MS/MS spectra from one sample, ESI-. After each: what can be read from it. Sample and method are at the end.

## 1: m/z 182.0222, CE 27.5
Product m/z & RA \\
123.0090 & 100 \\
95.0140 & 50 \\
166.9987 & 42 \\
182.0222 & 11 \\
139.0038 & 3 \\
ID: Candidate ion formulas, none certain: C4H9NO5P- (84% of fragment height). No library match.

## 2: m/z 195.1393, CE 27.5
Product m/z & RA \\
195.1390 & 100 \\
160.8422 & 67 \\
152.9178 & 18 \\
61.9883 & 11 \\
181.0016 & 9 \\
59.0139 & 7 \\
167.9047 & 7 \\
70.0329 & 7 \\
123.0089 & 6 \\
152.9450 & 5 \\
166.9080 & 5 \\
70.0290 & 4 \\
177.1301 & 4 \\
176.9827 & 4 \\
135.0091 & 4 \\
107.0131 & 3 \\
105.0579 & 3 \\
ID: Best ion formula, uncertain: C12H19O2-. The call may need more than this one scan.

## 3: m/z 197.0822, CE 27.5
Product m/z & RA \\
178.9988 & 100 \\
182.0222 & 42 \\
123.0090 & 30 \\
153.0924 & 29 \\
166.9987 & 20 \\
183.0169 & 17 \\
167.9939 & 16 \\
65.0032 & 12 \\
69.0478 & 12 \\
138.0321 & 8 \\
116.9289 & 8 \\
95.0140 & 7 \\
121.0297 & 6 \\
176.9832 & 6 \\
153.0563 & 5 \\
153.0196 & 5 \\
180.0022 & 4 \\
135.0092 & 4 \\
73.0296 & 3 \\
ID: Likely formula C10H14O4 ([M-H]-, ion C10H13O4-). Some main peaks are unassigned, so the spectrum may be mixed.

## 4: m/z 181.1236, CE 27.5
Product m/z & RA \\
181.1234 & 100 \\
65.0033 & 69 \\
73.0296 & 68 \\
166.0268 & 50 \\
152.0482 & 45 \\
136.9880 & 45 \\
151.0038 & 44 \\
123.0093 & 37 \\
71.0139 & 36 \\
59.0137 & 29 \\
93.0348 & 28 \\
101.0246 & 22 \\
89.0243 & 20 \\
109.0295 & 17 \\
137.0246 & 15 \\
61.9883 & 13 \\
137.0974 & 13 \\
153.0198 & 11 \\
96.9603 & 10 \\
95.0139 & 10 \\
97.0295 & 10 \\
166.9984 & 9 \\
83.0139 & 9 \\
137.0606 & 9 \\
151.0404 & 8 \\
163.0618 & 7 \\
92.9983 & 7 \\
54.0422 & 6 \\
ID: The ion is C11H17O2-.

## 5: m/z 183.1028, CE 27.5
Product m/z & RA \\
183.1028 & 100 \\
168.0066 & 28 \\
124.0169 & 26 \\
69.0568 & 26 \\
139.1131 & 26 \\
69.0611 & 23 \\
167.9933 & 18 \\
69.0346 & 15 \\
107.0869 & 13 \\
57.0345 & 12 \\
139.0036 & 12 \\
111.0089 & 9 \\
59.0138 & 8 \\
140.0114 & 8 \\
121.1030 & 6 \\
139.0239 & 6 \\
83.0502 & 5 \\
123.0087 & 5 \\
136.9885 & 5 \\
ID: The ion is C10H15O3-.

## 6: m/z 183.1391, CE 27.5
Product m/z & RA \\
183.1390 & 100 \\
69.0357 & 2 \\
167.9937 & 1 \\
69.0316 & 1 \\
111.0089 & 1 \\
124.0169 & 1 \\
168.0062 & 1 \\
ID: The ion is C11H19O2-.

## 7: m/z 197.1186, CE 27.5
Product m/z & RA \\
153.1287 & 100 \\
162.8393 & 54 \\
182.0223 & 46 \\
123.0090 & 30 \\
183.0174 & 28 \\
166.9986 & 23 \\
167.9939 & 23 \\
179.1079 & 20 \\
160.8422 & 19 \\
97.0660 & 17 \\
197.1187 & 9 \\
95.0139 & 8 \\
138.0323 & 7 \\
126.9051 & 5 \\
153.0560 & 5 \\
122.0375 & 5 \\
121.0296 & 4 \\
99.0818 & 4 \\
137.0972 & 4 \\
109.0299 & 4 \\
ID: Losses from the precursor: H2O to 179.1079, CO2 to 153.1287. By mass alone: 153.1287 C10H17O-, 97.0660 C6H9O-, 95.0139 C5H3O2-. No formula scored well. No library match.

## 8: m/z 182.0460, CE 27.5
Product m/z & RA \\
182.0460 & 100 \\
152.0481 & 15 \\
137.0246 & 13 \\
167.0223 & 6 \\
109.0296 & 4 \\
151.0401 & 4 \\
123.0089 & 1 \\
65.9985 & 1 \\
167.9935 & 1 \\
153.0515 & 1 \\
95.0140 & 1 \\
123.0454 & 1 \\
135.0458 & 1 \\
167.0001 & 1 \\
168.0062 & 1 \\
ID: Likely formula C8H9NO4 ([M-H]-, ion C8H8NO4-). Class: Phenols. Confidence 0.99.
Peaks:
65.9985 C3NO-
109.0296 C6H5O2- (loss of C2H3NO2)
137.0246 C7H5O3- (loss of CH3NO)
167.0223 C7H5NO4-•
182.0460 C8H8NO4- (precursor)

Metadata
Study organism: Persicaria chinensis
Mass spectrometer: Q Exactive
Dataset: Reference metabolome of Persicaria chinensis, several tissues, redundant spectra removed
